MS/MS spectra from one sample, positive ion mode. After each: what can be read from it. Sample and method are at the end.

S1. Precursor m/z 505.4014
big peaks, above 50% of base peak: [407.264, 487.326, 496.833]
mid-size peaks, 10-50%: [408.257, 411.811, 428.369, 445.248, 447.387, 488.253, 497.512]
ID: Best ion formula, uncertain: C30H53N2O4+. This scan alone may not settle the call. tR 1162 s.

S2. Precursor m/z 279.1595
big peaks, above 50% of base peak: [149.024 [C8H5O3+]]
mid-size peaks, 10-50%: [279.158 [precursor]]
ID: Ion C16H23O4+, likely [M+H]+ of C16H22O4; structure open. tR 1183 s.
Ranked candidates for C16H22O4 [M+H]+: Dibutyl phthalate, CCCCOC(=O)c1ccccc1C(=O)OCCCC 30%; Diisobutyl phthalate, CC(C)COC(=O)c1ccccc1C(=O)OCC(C)C 7%; Octyl hydrogen phthalate, CCCCCCCCOC(=O)c1ccccc1C(=O)O 7%; other 56%

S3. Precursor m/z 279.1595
big peaks, above 50% of base peak: [149.024 [C8H5O3+]]
mid-size peaks, 10-50%: [279.158 [precursor]]
ID: [M+H]+ of C16H22O4; a weak lead is Dibutyl phthalate, CCCCOC(=O)c1ccccc1C(=O)OCCCC or something close to it. tR 1062 s.
Ranked candidates for C16H22O4 [M+H]+: Dibutyl phthalate, CCCCOC(=O)c1ccccc1C(=O)OCCCC 52%; Diisobutyl phthalate, CC(C)COC(=O)c1ccccc1C(=O)OCC(C)C 7%; MEHP, CCCCC(CC)COC(=O)c1ccccc1C(=O)O 5%; other 36%

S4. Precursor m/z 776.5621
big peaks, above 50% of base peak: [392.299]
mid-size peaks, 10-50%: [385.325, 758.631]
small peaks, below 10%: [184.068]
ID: The ion is C45H79NO7P+. This scan alone may not settle the call. tR 1261 s.

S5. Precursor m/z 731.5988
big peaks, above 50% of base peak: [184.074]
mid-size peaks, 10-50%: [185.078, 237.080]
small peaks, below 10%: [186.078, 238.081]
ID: Tentatively the lipid SM 36:2;O2 (C41H81N2O6P, [M+H]+). The selected precursor is its M+2 isotope peak. tR 1103 s.

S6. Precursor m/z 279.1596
big peaks, above 50% of base peak: [149.024 [C8H5O3+]]
small peaks, below 10%: [279.156]
ID: Ion C16H23O4+, likely [M+H]+ of C16H22O4; structure open. Likely class: Benzene and substituted derivatives. tR 1253 s.
Ranked candidates for C16H22O4 [M+H]+: Dibutyl phthalate, CCCCOC(=O)c1ccccc1C(=O)OCCCC 30%; Diisobutyl phthalate, CC(C)COC(=O)c1ccccc1C(=O)OCC(C)C 7%; Octyl hydrogen phthalate, CCCCCCCCOC(=O)c1ccccc1C(=O)O 7%; other 56%

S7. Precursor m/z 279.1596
big peaks, above 50% of base peak: [149.024 [C8H5O3+]]
mid-size peaks, 10-50%: [279.158 [precursor]]
ID: Ion C16H23O4+, likely [M+H]+ of C16H22O4; structure open. Likely class: Benzene and substituted derivatives. tR 1074 s.
Ranked candidates for C16H22O4 [M+H]+: Dibutyl phthalate, CCCCOC(=O)c1ccccc1C(=O)OCCCC 30%; Diisobutyl phthalate, CC(C)COC(=O)c1ccccc1C(=O)OCC(C)C 11%; MEHP, CCCCC(CC)COC(=O)c1ccccc1C(=O)O 7%; Octyl hydrogen phthalate, CCCCCCCCOC(=O)c1ccccc1C(=O)O 5%; other 47%

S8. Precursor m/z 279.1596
big peaks, above 50% of base peak: [149.024 [C8H5O3+]]
mid-size peaks, 10-50%: [279.157 [precursor]]
small peaks, below 10%: [137.096 [C9H13O+]]
ID: [M+H]+ of C16H22O4; a weak lead is Dibutyl phthalate, CCCCOC(=O)c1ccccc1C(=O)OCCCC or something close to it. tR 1152 s.
Ranked candidates for C16H22O4 [M+H]+: Dibutyl phthalate, CCCCOC(=O)c1ccccc1C(=O)OCCCC 52%; Diisobutyl phthalate, CC(C)COC(=O)c1ccccc1C(=O)OCC(C)C 5%; Octyl hydrogen phthalate, CCCCCCCCOC(=O)c1ccccc1C(=O)O 3%; other 40%

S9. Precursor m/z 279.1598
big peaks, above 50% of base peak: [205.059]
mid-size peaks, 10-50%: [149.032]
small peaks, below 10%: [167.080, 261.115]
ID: Best ion formula, uncertain: C16H23O4+. Much of the strong signal is not assigned to this ion. tR 1051 s.

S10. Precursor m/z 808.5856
big peaks, above 50% of base peak: [146.983 [C2H5NaO4P+], 625.520, 749.513 [C41H75NaO8P+ loss of C3H9N]]
mid-size peaks, 10-50%: [603.538 [C39H71O4+], 808.586 [precursor]]
small peaks, below 10%: [465.240]
ID: Best ion formula, uncertain: C44H84NNaO8P+. Likely class: Glycerophospholipids. tR 1238 s.

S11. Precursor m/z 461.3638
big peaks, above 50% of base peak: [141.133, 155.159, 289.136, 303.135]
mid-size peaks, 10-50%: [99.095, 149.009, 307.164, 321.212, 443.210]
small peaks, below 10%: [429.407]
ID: The ion is C29H49O4+. This scan alone may not settle the call. Much of the strong signal is not assigned to this ion. tR 1057 s.

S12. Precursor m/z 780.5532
big peaks, above 50% of base peak: [146.982 [C2H5NaO4P+], 575.505 [C37H67O4+], 597.488]
mid-size peaks, 10-50%: [184.074, 721.481 [C39H71NaO8P+ loss of C3H9N]]
small peaks, below 10%: [465.239 [C23H39NaO6P+], 780.556 [precursor]]
ID: Ion C42H80NNaO8P+, likely [M+Na]+ of C42H80NO8P; structure open. tR 1133 s.

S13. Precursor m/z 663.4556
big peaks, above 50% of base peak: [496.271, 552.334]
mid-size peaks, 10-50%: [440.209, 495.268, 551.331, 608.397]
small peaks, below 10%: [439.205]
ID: Tentatively Tris(2,4-di-tert-butylphenyl)phosphate, CC(C)(C)c1ccc(OP(=O)(Oc2ccc(C(C)(C)C)cc2C(C)(C)C)Oc2ccc(C(C)(C)C)cc2C(C)(C)C)c(C(C)(C)C)c1 (C42H63O4P, [M+H]+). tR 1255 s.

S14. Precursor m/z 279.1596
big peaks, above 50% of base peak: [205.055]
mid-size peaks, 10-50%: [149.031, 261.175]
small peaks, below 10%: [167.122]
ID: The ion is C16H23O4+. This scan alone may not settle the call. Much of the strong signal is not assigned to this ion. tR 1143 s.

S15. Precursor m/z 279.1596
big peaks, above 50% of base peak: [149.024 [C8H5O3+]]
mid-size peaks, 10-50%: [279.156]
ID: [M+H]+ of C16H22O4; a weak lead is Dibutyl phthalate, CCCCOC(=O)c1ccccc1C(=O)OCCCC or something close to it. Likely class: Benzene and substituted derivatives. tR 1097 s.
Ranked candidates for C16H22O4 [M+H]+: Dibutyl phthalate, CCCCOC(=O)c1ccccc1C(=O)OCCCC 52%; Diisobutyl phthalate, CC(C)COC(=O)c1ccccc1C(=O)OCC(C)C 7%; MEHP, CCCCC(CC)COC(=O)c1ccccc1C(=O)O 5%; other 36%

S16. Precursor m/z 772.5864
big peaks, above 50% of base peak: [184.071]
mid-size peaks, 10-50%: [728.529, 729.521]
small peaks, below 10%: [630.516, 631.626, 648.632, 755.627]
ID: The ion is C43H83NO8P+. tR 1170 s.

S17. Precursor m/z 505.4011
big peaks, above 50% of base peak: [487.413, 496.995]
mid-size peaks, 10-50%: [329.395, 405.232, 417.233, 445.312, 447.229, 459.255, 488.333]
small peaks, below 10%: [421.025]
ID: Best ion formula, uncertain: C30H53N2O4+. This scan alone may not settle the call. tR 1072 s.

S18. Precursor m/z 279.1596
big peaks, above 50% of base peak: [149.024 [C8H5O3+]]
mid-size peaks, 10-50%: [279.156]
ID: [M+H]+ of C16H22O4; a weak lead is Dibutyl phthalate, CCCCOC(=O)c1ccccc1C(=O)OCCCC or something close to it. tR 1143 s.
Ranked candidates for C16H22O4 [M+H]+: Dibutyl phthalate, CCCCOC(=O)c1ccccc1C(=O)OCCCC 36%; Octyl hydrogen phthalate, CCCCCCCCOC(=O)c1ccccc1C(=O)O 8%; Diisobutyl phthalate, CC(C)COC(=O)c1ccccc1C(=O)OCC(C)C 7%; other 49%

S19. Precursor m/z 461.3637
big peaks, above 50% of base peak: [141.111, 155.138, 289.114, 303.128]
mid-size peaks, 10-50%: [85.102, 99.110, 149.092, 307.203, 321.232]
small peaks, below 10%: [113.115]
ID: Best ion formula, uncertain: C29H49O4+. This scan alone may not settle the call. Much of the strong signal is not assigned to this ion. tR 1033 s.

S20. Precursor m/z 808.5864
big peaks, above 50% of base peak: [184.040 [C11H6NO2+], 628.595]
mid-size peaks, 10-50%: [630.632, 646.615 [C42H80NO3+], 748.500, 749.523]
small peaks, below 10%: [616.608, 625.523, 808.595 [precursor]]
ID: Probably PC 38:5, C46H82NO8P, as [M+H]+. This scan alone may not settle the call. tR 1145 s.

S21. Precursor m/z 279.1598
big peaks, above 50% of base peak: [149.024 [C8H5O3+]]
mid-size peaks, 10-50%: [279.158 [precursor]]
small peaks, below 10%: [261.149]
ID: Ion C16H23O4+, likely [M+H]+ of C16H22O4; structure open. tR 1050 s.
Ranked candidates for C16H22O4 [M+H]+: Dibutyl phthalate, CCCCOC(=O)c1ccccc1C(=O)OCCCC 30%; Diisobutyl phthalate, CC(C)COC(=O)c1ccccc1C(=O)OCC(C)C 5%; Octyl hydrogen phthalate, CCCCCCCCOC(=O)c1ccccc1C(=O)O 5%; other 60%

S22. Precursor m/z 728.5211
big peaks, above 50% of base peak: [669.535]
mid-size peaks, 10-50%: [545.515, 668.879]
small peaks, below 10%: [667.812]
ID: The ion is C38H76NNaO8P+. This scan alone may not settle the call. tR 1079 s.

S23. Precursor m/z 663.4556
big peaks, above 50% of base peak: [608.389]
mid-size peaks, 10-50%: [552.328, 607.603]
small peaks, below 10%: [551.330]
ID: The ion is C42H64O4P+. This scan alone may not settle the call. Much of the strong signal is not assigned to this ion. tR 1255 s.

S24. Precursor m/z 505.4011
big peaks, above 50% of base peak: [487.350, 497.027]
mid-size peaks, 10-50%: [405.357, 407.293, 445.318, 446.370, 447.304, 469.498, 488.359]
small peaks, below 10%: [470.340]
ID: Best ion formula, uncertain: C30H53N2O4+. This scan alone may not settle the call. tR 1140 s.

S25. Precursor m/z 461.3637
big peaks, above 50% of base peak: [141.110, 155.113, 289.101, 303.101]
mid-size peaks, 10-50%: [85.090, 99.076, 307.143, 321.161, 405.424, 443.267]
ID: Best ion formula, uncertain: C29H49O4+. This scan alone may not settle the call. Much of the strong signal is not assigned to this ion. tR 1076 s.

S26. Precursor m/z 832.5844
big peaks, above 50% of base peak: [649.519]
mid-size peaks, 10-50%: [146.982 [C2H5NaO4P+], 627.538 [C41H71O4+], 773.513 [C43H75NaO8P+ loss of C3H9N]]
small peaks, below 10%: [341.306 [C21H41O3+], 489.240 [C25H39NaO6P+], 832.588 [precursor]]
ID: Tentatively the lipid PC 38:4 (C46H84NO8P, [M+Na]+). tR 1234 s.

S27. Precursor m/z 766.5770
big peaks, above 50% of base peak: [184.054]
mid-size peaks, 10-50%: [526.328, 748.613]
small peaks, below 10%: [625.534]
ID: Best ion formula, uncertain: C44H81NO7P+. This scan alone may not settle the call. Much of the strong signal is not assigned to this ion. tR 1164 s.

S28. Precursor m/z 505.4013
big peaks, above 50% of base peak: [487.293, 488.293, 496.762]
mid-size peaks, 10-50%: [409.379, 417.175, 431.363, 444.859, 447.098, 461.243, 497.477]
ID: Best ion formula, uncertain: C30H53N2O4+. This scan alone may not settle the call. tR 1049 s.

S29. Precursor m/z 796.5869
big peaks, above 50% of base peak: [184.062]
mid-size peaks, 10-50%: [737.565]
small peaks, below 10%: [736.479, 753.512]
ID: Best ion formula, uncertain: C45H83NO8P+. This scan alone may not settle the call. tR 1169 s.

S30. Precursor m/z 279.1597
big peaks, above 50% of base peak: [149.024 [C8H5O3+]]
small peaks, below 10%: [279.157 [precursor]]
ID: [M+H]+ of C16H22O4; a weak lead is Dibutyl phthalate, CCCCOC(=O)c1ccccc1C(=O)OCCCC or something close to it. Likely class: Benzene and substituted derivatives. tR 1264 s.
Ranked candidates for C16H22O4 [M+H]+: Dibutyl phthalate, CCCCOC(=O)c1ccccc1C(=O)OCCCC 51%; Diisobutyl phthalate, CC(C)COC(=O)c1ccccc1C(=O)OCC(C)C 7%; MEHP, CCCCC(CC)COC(=O)c1ccccc1C(=O)O 5%; other 37%

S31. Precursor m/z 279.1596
big peaks, above 50% of base peak: [149.024 [C8H5O3+]]
small peaks, below 10%: [279.157 [precursor]]
ID: [M+H]+ of C16H22O4; a weak lead is Dibutyl phthalate, CCCCOC(=O)c1ccccc1C(=O)OCCCC or something close to it. Likely class: Benzene and substituted derivatives. tR 1160 s.
Ranked candidates for C16H22O4 [M+H]+: Dibutyl phthalate, CCCCOC(=O)c1ccccc1C(=O)OCCCC 52%; Diisobutyl phthalate, CC(C)COC(=O)c1ccccc1C(=O)OCC(C)C 6%; Octyl hydrogen phthalate, CCCCCCCCOC(=O)c1ccccc1C(=O)O 4%; other 38%

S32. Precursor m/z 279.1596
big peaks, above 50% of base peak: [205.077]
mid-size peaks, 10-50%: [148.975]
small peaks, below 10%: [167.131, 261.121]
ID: The ion is C16H23O4+. This scan alone may not settle the call. Much of the strong signal is not assigned to this ion. tR 1074 s.

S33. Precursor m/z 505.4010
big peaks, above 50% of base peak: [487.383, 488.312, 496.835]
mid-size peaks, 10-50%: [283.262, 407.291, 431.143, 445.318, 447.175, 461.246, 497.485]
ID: Best ion formula, uncertain: C30H53N2O4+. This scan alone may not settle the call. tR 1174 s.

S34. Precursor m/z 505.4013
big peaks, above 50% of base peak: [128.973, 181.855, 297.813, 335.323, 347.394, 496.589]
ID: Best ion formula, uncertain: C30H53N2O4+. This scan alone may not settle the call. tR 1049 s.

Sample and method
Instrument: LTQ Velos ETD
Preparation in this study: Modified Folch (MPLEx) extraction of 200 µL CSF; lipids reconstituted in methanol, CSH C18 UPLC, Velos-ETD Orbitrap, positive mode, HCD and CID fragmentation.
Method: lipidomics LC-MS/MS positive mode
Run type: pooled QC
Title: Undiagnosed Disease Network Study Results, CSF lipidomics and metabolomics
